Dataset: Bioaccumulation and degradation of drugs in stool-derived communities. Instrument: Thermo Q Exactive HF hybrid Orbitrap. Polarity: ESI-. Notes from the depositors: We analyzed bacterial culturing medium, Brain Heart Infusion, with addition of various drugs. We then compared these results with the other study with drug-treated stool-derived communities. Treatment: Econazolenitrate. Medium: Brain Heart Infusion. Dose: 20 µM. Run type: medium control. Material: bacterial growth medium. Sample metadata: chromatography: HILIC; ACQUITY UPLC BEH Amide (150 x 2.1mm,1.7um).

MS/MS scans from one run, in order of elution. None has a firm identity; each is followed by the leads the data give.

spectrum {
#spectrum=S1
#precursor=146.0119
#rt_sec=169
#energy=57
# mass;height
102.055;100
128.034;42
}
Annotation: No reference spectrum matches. No formula scored well. The spectrum may be mixed.

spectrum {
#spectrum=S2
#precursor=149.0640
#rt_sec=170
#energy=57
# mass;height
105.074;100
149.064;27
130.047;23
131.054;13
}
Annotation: Ion formula probably C6H13O2S-. A better scan would help confirm this. Confidence 0.75.
Annotated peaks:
- 149.064 precursor
- 131.054 C6H11OS-
- 105.074 C5H13S-

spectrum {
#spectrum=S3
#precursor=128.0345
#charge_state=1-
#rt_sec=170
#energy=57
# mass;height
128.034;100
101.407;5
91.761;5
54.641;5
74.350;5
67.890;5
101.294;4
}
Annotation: The ion is C5H6NO3-. This ion alone may not settle the call.

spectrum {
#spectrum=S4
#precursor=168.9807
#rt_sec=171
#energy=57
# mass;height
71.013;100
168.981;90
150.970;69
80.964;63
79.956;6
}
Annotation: Likely 3-sulfolactic acid, O=C(O)C(O)CS(=O)(=O)O (C3H6O6S, [M-H]-). Confidence 0.77.
Annotated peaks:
- 168.981 precursor
- 150.970 C3H3O5S-
- 80.964 HO3S-
- 71.013 C3H3O2-
Structure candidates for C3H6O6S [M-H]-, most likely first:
- 3-sulfolactic acid, O=C(O)C(O)CS(=O)(=O)O, p=0.77
- something else, p=0.23

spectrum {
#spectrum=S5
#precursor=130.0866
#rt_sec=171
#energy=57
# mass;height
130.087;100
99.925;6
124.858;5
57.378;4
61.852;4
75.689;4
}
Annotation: Ion formula probably C6H12NO2-. A better scan would help confirm this.

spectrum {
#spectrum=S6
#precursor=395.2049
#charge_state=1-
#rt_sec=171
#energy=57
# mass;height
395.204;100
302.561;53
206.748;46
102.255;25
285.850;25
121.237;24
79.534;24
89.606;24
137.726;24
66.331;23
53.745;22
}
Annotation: The ion is C17H27N6O5-. A better scan would help confirm this. Some main peaks are unassigned, so the spectrum may be mixed.

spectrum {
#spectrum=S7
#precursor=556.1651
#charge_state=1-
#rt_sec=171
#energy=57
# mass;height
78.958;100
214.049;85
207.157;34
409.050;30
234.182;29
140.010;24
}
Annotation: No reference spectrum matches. Candidate ion formulas, none certain: C17H35NO17P- (score 0.36, explains 100%).

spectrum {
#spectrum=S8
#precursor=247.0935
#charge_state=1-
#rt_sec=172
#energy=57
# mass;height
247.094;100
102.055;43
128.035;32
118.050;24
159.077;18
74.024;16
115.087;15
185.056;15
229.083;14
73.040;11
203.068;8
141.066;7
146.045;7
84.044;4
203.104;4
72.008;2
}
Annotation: [M-H]- of C9H16N2O6; a weak lead is Thr-Glu, CC(O)C(N)C(=O)NC(CCC(=O)O)C(=O)O or something close to it. Class: Carboxylic acids and derivatives. Confidence 0.66.
Annotated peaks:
- 247.094 precursor
- 229.083 C9H13N2O5-
- 203.104 C8H15N2O4-
- 185.056 C7H9N2O4-
- 159.077 C6H11N2O3-
- 146.045 C5H8NO4-
- 141.066 C6H9N2O2-
- 128.035 C5H6NO3-
- 118.050 C4H8NO3-
- 115.087 C5H11N2O-
- 102.055 C4H8NO2-
- 84.044 C4H6NO-
- 74.024 C2H4NO2-
- 73.040 C2H5N2O-
- 72.008 C2H2NO2-
Structure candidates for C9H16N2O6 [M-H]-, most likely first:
- Thr-Glu, CC(O)C(N)C(=O)NC(CCC(=O)O)C(=O)O, p=0.66
- something else, p=0.34

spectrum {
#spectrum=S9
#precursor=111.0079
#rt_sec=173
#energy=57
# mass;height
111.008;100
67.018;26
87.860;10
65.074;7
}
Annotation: Ion formula probably C5H3O3-. Confidence 0.72.
Annotated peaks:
- 111.008 precursor
- 67.018 C4H3O-
Structure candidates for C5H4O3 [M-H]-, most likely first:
- 2-Furoic acid, O=C(O)c1ccco1, p=0.16
- 3-Furoic acid, O=C(O)c1ccoc1, p=0.06
- something else, p=0.78

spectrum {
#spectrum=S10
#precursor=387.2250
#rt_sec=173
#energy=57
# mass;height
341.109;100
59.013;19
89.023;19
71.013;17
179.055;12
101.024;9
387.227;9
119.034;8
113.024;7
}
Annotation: Likely magnesium adduct ion: MgC15H38NO6Cl-. Confidence 0.51. The spectrum may be mixed.

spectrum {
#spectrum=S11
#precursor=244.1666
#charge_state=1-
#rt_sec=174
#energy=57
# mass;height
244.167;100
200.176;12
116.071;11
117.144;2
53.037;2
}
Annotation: Ion C11H22N3O3-, likely [M-H]- of C11H23N3O3; structure open. Class: Carboxylic acids and derivatives. A better scan would help confirm this. Confidence 0.85.
Annotated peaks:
- 244.167 precursor
- 200.176 C10H22N3O-
- 116.071 C5H10NO2-
Structure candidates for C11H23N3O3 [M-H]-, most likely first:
- Lysylvaline, CC(C)C(NC(=O)C(N)CCCCN)C(=O)O, p=0.42
- Valyllysine, CC(C)C(N)C(=O)NC(CCCCN)C(=O)O, p=0.04
- something else, p=0.54

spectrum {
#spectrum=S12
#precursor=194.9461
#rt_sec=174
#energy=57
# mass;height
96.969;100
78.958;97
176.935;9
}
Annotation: Reads as inorganic or metal-containing ion. Confidence 0.80.

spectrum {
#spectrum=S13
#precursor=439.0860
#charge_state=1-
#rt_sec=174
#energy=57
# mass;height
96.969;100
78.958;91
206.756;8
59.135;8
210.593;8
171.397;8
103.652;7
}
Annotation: Ion formula probably C12H24O15P-. This ion alone may not settle the call. Confidence 0.84.
Annotated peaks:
- 96.969 H2O4P-
- 78.958 O3P-

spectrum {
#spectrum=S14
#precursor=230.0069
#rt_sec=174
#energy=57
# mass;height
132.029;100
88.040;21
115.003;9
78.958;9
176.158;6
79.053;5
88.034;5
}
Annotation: Ion C4H9NO8P-, likely [M-H]- of C4H10NO8P; structure open. Class: Carboxylic acids and derivatives. Confidence 0.87.
Annotated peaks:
- 132.029 C4H6NO4-
- 115.003 C4H3O4-
- 88.040 C3H6NO2-
- 78.958 O3P-
Structure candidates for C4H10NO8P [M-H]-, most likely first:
- 2-amino-3,4-dihydroxy-4-phosphonooxybutanoic acid, NC(C(=O)O)C(O)C(O)OP(=O)(O)O, p=0.28
- NC(CC(O)(O)OP(=O)(O)O)C(=O)O (in silico), p=0.08
- something else, p=0.64

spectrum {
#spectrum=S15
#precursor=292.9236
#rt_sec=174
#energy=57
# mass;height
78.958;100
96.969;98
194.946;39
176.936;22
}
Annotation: Reads as inorganic or metal-containing ion. Confidence 0.80.

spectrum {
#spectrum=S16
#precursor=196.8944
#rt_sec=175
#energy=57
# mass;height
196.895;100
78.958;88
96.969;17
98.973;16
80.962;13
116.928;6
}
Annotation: Reads as inorganic or metal-containing ion. Confidence 0.80.

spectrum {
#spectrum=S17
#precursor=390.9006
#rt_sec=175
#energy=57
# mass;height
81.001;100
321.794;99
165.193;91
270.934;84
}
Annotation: Reads as inorganic or metal-containing ion. A better scan would help confirm this. Confidence 0.78.

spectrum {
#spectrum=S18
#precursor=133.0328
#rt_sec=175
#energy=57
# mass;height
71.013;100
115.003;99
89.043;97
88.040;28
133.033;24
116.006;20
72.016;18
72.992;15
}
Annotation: Tentatively Aspartic acid, NC(CC(=O)O)C(=O)O (C4H7NO4, [M-H]-). Class: Carboxylic acids and derivatives. What was isolated is the M+1 isotope of that ion. Confidence 0.51.

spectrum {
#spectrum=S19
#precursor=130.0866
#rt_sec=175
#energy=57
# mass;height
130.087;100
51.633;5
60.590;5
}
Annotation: Ion formula probably C6H12NO2-. A better scan would help confirm this.

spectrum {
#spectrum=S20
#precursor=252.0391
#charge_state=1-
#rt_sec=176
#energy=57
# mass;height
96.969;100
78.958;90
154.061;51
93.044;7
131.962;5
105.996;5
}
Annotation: Ion formula probably C6H11N3O6P-. Class: Carboxylic acids and derivatives. Confidence 0.82.
Annotated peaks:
- 154.061 C6H8N3O2-
- 96.969 H2O4P-
- 93.044 C5H5N2-
- 78.958 O3P-

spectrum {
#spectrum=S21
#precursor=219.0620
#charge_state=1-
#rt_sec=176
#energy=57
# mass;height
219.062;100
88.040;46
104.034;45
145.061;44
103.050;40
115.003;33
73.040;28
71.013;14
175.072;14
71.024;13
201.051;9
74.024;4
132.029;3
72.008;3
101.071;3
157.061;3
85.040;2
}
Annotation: [M-H]- of C7H12N2O6; a weak lead is H-ser-asp-oh, NC(CO)C(=O)NC(CC(=O)O)C(=O)O or something close to it. Class: Carboxylic acids and derivatives. Confidence 0.63.
Annotated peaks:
- 219.062 precursor
- 201.051 C7H9N2O5-
- 175.072 C6H11N2O4-
- 157.061 C6H9N2O3-
- 145.061 C5H9N2O3-
- 132.029 C4H6NO4-
- 115.003 C4H3O4-
- 104.034 C3H6NO3-
- 103.050 C3H7N2O2-
- 101.071 C4H9N2O-
- 88.040 C3H6NO2-
- 85.040 C3H5N2O-
- 74.024 C2H4NO2-
- 73.040 C2H5N2O-
- 72.008 C2H2NO2-
- 71.024 C2H3N2O-
- 71.013 C3H3O2-
Structure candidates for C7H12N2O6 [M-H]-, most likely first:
- H-ser-asp-oh, NC(CO)C(=O)NC(CC(=O)O)C(=O)O, p=0.63
- something else, p=0.37

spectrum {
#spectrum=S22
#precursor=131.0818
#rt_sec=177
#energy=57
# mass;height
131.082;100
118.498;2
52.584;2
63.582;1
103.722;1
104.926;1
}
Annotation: Ion formula probably C5H11N2O2-. A better scan would help confirm this.

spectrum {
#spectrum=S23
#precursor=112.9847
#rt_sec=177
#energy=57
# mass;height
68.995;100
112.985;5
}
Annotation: Likely Trifluoroacetic acid, O=C(O)C(F)(F)F (C2HF3O2, [M-H]-). Class: Carboxylic acids and derivatives. A better scan would help confirm this. Confidence 0.77.
Annotated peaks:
- 112.985 precursor
- 68.995 CF3-
Structure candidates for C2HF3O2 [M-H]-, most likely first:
- Trifluoroacetic acid, O=C(O)C(F)(F)F, p=0.77
- something else, p=0.23

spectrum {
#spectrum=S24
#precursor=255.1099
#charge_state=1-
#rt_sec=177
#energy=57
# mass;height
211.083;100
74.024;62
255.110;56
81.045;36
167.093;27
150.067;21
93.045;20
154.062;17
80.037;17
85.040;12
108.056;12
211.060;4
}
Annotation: The ion is C10H15N4O4-. Class: Carboxylic acids and derivatives. Confidence 1.00.
Annotated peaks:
- 255.110 precursor
- 167.093 C7H11N4O-
- 154.062 C6H8N3O2-
- 150.067 C7H8N3O-
- 108.056 C5H6N3-
- 93.045 C5H5N2-
- 85.040 C3H5N2O-
- 81.045 C4H5N2-
- 74.024 C2H4NO2-

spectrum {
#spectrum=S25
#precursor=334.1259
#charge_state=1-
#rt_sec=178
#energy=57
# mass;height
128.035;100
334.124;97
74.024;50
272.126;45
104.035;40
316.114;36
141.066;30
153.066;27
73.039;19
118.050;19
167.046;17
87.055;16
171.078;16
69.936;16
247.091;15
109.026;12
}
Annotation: [M-H]- of C12H21N3O8; a weak lead is Thr-Glu-Ser, CC(O)C(N)C(=O)NC(CCC(=O)O)C(=O)NC(CO)C(=O)O or something close to it. Class: Polypeptides. Confidence 0.56.
Annotated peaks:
- 334.124 precursor
- 316.114 C12H18N3O7-
- 247.091 C9H15N2O6-
- 167.046 C7H7N2O3-
- 153.066 C7H9N2O2-
- 141.066 C6H9N2O2-
- 128.035 C5H6NO3-
- 118.050 C4H8NO3-
- 104.035 C3H6NO3-
- 87.055 C3H7N2O-
- 74.024 C2H4NO2-
- 73.039 C2H5N2O-
Structure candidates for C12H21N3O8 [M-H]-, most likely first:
- Thr-Glu-Ser, CC(O)C(N)C(=O)NC(CCC(=O)O)C(=O)NC(CO)C(=O)O, p=0.56
- something else, p=0.44
